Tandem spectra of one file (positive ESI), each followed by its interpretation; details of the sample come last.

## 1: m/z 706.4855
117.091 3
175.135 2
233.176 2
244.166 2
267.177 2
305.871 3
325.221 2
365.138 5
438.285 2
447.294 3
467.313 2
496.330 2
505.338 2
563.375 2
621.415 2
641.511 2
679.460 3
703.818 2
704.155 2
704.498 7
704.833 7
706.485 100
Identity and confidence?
Not annotated. It comes off at 632 s.

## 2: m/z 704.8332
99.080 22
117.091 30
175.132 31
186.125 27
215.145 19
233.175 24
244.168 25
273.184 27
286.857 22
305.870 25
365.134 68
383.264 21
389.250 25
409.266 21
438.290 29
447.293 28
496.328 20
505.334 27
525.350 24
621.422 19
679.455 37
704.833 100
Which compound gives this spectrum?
Fragments with one fitting formula: 117.091 C6H13O2+. It comes off at 633 s.

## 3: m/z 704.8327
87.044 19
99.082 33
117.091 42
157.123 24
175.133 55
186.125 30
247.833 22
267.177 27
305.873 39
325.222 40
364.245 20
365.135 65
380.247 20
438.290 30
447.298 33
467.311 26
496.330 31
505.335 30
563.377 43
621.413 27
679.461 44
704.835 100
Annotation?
Fragments with one fitting formula: 157.123 C9H17O2+, 117.091 C6H13O2+, 87.044 C4H7O2+. It comes off at 635 s.

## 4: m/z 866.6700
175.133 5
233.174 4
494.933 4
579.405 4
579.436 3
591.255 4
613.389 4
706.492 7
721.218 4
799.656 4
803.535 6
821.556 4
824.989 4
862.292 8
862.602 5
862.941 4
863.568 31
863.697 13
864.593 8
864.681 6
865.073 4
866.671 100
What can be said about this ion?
Tentative composition C48H93NNaO10+. Another ion of the same compound would help confirm this. It comes off at 636 s.

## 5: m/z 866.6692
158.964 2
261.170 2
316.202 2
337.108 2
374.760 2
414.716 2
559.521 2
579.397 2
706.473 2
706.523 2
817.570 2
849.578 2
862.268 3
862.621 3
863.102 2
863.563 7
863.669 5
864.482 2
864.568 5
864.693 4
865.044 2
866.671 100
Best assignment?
Tentative composition C48H93NNaO10+. Another ion of the same compound would help confirm this. It comes off at 637 s.

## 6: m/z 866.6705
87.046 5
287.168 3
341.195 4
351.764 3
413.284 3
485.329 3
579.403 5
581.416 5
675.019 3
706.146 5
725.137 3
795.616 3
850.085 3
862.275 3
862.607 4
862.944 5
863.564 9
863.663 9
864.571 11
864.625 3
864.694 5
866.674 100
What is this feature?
Tentative composition C48H93NNaO10+. Another ion of the same compound would help confirm this. It comes off at 638 s.

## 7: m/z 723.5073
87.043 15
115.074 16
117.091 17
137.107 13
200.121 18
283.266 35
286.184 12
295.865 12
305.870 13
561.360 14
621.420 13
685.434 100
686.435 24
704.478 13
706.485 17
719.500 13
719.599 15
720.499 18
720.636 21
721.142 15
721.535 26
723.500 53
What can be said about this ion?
Fragments with one fitting formula: 137.107 C8H13N2+, 117.091 C6H13O2+. It comes off at 639 s.

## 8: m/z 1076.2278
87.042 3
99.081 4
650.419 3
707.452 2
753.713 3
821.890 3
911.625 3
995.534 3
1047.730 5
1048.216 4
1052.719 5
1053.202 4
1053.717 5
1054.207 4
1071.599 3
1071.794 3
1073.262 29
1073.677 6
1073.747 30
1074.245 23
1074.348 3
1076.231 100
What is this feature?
Fragments with one fitting formula: 99.081 C6H11O+. It comes off at 642 s.

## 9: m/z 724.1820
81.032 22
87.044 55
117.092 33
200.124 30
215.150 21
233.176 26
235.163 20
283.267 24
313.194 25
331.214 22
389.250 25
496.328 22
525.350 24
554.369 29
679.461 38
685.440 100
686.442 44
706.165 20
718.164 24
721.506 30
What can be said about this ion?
Fragments with one fitting formula: 117.092 C6H13O2+, 87.044 C4H7O2+. It comes off at 645 s.

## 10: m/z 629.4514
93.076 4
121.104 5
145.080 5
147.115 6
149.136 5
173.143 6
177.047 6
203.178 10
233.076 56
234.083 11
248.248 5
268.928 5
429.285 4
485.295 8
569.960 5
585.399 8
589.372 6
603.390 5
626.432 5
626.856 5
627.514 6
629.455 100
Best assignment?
Tentative composition C37H61N2O6+. A better scan would help confirm this. It comes off at 645 s.
Fragment ions: 629.455 C37H61N2O6+ precursor | 585.399 C35H55NO6+• | 233.076 C8H13N2O6+

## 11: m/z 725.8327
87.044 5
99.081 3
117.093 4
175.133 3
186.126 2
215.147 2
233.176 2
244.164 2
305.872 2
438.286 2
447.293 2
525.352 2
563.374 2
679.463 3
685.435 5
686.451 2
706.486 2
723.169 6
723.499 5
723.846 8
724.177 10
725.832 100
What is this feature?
Fragments with one fitting formula: 99.081 C6H11O+, 87.044 C4H7O2+. It comes off at 647 s.

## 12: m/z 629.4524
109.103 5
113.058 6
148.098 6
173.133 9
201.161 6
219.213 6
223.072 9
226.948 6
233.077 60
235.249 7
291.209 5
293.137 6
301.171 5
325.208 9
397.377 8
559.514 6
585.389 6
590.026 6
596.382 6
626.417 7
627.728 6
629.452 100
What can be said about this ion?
Tentative composition C37H61N2O6+. A better scan would help confirm this. It comes off at 647 s.
Fragment ions: 629.452 C37H61N2O6+ precursor | 585.389 C34H53N2O6+ (loss of C3H8) | 397.377 C24H49N2O2+ | 301.171 C21H21N2+ | 293.137 C16H21O5+ | 291.209 C22H27+ | 233.077 C8H13N2O6+ | 223.072 C10H11N2O4+ | 201.161 C10H21N2O2+ | 173.133 C13H17+

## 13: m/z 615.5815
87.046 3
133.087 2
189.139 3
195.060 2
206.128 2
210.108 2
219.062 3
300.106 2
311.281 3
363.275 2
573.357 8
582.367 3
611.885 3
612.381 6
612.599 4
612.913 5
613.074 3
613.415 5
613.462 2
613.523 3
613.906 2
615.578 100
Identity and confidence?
Tentative composition C38H76N2NaO2+. Another ion of the same compound would help confirm this. It comes off at 648 s.

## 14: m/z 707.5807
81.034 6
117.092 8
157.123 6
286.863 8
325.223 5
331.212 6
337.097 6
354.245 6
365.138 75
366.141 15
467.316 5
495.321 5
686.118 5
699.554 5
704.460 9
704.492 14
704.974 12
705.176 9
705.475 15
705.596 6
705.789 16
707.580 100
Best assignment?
Fragments with one fitting formula: 157.123 C9H17O2+, 117.092 C6H13O2+, 81.034 C5H5O+. It comes off at 648 s.

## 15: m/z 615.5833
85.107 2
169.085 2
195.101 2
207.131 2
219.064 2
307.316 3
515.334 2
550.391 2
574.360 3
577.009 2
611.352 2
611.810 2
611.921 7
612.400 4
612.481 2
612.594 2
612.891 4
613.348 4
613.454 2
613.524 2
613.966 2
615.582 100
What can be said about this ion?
Tentative composition C38H76N2NaO2+. Another ion of the same compound would help confirm this. It comes off at 649 s.

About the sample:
Organism: Homo sapiens
Mass spectrometer: maXis
Material: feces
Study: Danone fermentation study
